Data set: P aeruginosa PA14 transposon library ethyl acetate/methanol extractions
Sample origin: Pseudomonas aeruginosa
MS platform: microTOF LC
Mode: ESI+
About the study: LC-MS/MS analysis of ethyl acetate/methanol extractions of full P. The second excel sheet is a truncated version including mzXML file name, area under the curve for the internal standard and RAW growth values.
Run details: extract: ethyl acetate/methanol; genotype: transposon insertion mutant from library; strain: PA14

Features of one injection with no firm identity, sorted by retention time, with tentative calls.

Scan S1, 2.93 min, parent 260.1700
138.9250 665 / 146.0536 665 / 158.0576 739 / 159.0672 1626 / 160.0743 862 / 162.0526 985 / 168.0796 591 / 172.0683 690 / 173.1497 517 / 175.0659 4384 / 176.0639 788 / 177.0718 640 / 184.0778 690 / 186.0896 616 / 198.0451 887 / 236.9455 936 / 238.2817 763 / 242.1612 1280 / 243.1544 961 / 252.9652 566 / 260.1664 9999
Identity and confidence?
Likely calcium adduct ion: CaC15H26N+. A better scan would help confirm this.

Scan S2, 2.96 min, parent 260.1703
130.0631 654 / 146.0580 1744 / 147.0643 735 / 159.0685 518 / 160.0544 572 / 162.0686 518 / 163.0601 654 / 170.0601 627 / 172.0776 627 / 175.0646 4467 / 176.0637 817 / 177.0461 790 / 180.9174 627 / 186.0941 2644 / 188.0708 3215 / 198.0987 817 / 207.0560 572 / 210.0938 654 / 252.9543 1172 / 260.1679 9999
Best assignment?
Likely calcium adduct ion: CaC15H26N+. A better scan would help confirm this.

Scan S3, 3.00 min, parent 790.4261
103.0512 478 (C3H7N2O2+) / 120.0844 1213 / 136.0761 1048 (C8H10NO+) / 155.0827 1394 (C7H11N2O2+) / 217.1377 792 / 229.1581 5073 (C16H21O+) / 230.1596 388 / 233.1283 1147 (C13H17N2O2+) / 240.1673 322 / 245.1305 1023 / 261.1284 1510 / 262.1307 355 / 270.1541 388 / 286.1737 3225 / 287.1832 528 / 337.2174 322 / 358.1739 338 / 383.2308 9999 / 384.2345 2359 / 385.2407 313 / 390.1707 313 / 408.1939 404 / 451.6741 421 / 505.2438 569 / 530.3026 1732 / 531.2991 371 / 562.2552 743 / 627.3604 338
Best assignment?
[M+H]+ of C41H55N7O9; probably CCC(C)C(NC(=O)C1CCCN1C(=O)CNC(=O)C1CCCN1C(=O)C(Cc1ccccc1)NC(=O)C1CCCN1C(=O)C(N)Cc1ccc(O)cc1)C(=O)O or a near isomer.
Chance of each structure for C41H55N7O9 [M+H]+: CCC(C)C(NC(=O)C1CCCN1C(=O)CNC(=O)C1CCCN1C(=O)C(Cc1ccccc1)NC(=O)C1CCCN1C(=O)C(N)Cc1ccc(O)cc1)C(=O)O: 70% | other: 30%

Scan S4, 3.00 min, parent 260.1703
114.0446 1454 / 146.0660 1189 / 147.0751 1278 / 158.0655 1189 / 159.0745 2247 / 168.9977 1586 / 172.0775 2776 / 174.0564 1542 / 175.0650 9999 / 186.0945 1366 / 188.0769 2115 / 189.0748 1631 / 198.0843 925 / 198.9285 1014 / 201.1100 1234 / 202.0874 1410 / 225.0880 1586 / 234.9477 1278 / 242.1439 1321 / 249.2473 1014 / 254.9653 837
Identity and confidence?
Likely calcium adduct ion: CaC15H26N+. A better scan would help confirm this.

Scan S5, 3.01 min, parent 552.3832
86.0967 309 / 120.0853 288 / 126.0641 391 / 155.0859 330 / 173.1158 268 / 183.1504 3171 (C10H19N2O+) / 184.1585 340 / 206.1397 340 / 208.1120 340 / 211.1443 4150 (C11H19N2O2+) / 229.1566 9999 / 230.1584 978 / 255.1781 350 / 265.1097 278 / 281.1193 309 / 288.1304 288 / 290.7220 278 / 306.2120 360 / 308.1918 515 (C11H26N5O5+) / 324.2302 1205 (C17H30N3O3+) / 340.2608 330 / 342.2424 422 / 343.2045 299 / 404.6977 330 / 451.2272 360 / 475.7192 474 / 505.7059 330 / 552.3835 268
Best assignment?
Ion C28H50N5O6+, likely [M+H]+ of C28H49N5O6; structure open.
Chance of each structure for C28H49N5O6 [M+H]+: CC(C)CC(N)C(=O)N1CCCC1C(=O)NC(CC(C)C)C(=O)N1CCCC1C(=O)NC(CC(C)C)C(=O)O: 15% | CCC(C)C(N)C(=O)N1CCCC1C(=O)NC(C(=O)N1CCCC1C(=O)NC(C(=O)O)C(C)CC)C(C)CC (in silico): 3% | other: 82%

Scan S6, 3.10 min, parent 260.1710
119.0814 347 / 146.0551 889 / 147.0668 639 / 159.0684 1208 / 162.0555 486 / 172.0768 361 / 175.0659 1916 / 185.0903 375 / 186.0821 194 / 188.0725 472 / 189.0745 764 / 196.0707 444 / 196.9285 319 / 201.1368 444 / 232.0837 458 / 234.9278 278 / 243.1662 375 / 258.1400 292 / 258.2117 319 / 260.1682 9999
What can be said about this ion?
Likely calcium adduct ion: CaC15H26N+. A better scan would help confirm this.

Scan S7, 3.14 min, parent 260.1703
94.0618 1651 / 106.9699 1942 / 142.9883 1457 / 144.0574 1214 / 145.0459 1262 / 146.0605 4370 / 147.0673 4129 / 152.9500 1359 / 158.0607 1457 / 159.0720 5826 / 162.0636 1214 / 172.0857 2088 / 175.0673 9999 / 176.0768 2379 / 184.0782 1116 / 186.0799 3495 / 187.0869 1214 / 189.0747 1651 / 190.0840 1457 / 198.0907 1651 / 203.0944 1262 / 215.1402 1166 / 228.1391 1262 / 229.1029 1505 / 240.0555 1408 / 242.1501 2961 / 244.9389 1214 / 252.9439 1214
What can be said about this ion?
Likely calcium adduct ion: CaC15H26N+. A better scan would help confirm this.

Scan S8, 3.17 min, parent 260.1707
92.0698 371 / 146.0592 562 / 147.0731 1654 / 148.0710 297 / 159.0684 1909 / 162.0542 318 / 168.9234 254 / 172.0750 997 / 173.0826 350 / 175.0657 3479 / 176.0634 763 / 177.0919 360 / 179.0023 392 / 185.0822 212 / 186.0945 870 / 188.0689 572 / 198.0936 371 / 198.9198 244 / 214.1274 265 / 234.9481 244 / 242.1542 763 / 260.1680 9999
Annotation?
Likely calcium adduct ion: CaC15H26N+. A better scan would help confirm this.

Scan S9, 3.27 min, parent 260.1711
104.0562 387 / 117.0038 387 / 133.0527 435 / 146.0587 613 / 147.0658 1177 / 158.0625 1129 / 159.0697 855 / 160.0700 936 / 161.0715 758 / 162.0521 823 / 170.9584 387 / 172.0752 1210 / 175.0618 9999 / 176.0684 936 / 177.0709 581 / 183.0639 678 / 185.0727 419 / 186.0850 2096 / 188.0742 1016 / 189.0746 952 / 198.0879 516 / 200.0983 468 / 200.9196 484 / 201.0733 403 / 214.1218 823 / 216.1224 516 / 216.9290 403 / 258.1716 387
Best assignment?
Likely calcium adduct ion: CaC15H26N+. A better scan would help confirm this.

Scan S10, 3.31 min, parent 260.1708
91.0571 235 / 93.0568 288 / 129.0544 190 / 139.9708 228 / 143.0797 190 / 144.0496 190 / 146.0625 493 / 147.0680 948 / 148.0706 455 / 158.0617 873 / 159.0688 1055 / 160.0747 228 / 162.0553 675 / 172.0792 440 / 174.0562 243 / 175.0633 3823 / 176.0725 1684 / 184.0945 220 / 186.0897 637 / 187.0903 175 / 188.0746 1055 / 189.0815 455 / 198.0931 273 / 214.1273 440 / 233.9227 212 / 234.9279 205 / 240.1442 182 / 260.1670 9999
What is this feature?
Likely calcium adduct ion: CaC15H26N+. A better scan would help confirm this.

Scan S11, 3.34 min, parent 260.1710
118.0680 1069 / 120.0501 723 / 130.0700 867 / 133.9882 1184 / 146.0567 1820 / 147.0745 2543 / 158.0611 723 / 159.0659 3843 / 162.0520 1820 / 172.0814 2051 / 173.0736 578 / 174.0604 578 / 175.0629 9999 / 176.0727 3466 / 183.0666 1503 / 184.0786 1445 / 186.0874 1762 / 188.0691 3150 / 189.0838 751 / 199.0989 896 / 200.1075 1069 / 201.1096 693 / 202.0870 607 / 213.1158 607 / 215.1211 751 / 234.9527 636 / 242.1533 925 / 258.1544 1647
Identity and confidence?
Likely calcium adduct ion: CaC15H26N+. A better scan would help confirm this.

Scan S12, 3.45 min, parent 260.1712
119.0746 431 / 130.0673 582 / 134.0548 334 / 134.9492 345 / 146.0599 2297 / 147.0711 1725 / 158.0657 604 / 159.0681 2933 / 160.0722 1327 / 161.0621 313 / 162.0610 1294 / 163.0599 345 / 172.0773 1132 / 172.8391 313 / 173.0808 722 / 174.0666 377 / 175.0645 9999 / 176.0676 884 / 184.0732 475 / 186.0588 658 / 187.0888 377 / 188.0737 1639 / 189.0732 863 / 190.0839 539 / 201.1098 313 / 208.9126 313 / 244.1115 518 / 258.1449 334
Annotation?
Likely calcium adduct ion: CaC15H26N+. A better scan would help confirm this.

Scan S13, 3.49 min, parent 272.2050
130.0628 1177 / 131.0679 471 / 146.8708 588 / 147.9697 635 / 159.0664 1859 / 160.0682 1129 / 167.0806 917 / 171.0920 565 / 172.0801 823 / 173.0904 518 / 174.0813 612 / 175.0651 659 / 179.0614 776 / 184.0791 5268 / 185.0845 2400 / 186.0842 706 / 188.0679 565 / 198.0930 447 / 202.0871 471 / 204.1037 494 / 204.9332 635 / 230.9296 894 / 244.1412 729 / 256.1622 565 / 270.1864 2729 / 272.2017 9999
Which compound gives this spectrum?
Ion C18H26NO+, likely [M+H]+ of C18H25NO; structure open.

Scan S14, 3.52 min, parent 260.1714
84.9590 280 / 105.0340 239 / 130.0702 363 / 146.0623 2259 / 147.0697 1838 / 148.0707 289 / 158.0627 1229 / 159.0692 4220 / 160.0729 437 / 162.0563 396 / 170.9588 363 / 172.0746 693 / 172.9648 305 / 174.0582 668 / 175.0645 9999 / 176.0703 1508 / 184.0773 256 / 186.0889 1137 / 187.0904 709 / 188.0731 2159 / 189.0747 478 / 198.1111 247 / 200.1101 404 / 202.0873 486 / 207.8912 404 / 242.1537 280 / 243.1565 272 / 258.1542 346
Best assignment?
Likely calcium adduct ion: CaC15H26N+.

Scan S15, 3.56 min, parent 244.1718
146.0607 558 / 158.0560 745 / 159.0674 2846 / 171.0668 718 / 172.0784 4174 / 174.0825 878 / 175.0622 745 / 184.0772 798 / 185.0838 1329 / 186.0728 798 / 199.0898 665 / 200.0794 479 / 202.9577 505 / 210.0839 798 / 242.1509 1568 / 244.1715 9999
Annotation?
Tentative composition C16H22NO+. A better scan would help confirm this.

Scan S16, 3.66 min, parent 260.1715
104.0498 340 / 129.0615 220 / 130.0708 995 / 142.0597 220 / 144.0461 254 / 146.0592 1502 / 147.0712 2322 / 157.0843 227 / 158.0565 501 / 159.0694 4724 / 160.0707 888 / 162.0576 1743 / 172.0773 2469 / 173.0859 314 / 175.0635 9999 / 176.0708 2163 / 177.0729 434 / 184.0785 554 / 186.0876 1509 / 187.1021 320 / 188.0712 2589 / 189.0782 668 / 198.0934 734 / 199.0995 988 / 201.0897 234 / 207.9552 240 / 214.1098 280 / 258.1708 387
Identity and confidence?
Likely calcium adduct ion: CaC15H26N+.

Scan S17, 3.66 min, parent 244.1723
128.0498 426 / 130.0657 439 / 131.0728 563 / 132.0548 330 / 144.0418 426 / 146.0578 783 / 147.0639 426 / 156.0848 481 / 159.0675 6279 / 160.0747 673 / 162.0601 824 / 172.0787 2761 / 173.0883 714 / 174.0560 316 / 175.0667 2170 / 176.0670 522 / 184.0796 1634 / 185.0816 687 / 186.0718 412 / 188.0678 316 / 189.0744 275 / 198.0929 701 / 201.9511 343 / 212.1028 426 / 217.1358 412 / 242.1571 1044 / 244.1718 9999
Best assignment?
Best structure, with high confidence: HHQ, CCCCCCCc1cc(=O)c2ccccc2[nH]1 (C16H21NO, [M+H]+).

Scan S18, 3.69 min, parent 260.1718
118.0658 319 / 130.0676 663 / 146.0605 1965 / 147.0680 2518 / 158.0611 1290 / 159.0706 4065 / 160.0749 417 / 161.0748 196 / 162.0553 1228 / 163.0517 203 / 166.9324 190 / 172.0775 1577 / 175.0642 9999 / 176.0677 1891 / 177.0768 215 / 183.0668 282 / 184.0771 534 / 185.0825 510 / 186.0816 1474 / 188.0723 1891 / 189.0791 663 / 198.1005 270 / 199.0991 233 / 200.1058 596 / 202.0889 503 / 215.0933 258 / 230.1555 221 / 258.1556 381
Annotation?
Likely calcium adduct ion: CaC15H26N+. A better scan would help confirm this.

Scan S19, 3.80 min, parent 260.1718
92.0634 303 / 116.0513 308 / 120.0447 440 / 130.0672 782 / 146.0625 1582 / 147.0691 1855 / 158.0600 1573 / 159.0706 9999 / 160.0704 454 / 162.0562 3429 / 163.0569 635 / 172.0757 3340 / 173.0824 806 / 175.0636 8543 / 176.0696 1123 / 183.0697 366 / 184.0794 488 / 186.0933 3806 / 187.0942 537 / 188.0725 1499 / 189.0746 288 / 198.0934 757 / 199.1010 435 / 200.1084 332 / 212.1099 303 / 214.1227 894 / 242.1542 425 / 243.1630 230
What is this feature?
Likely calcium adduct ion: CaC15H26N+.
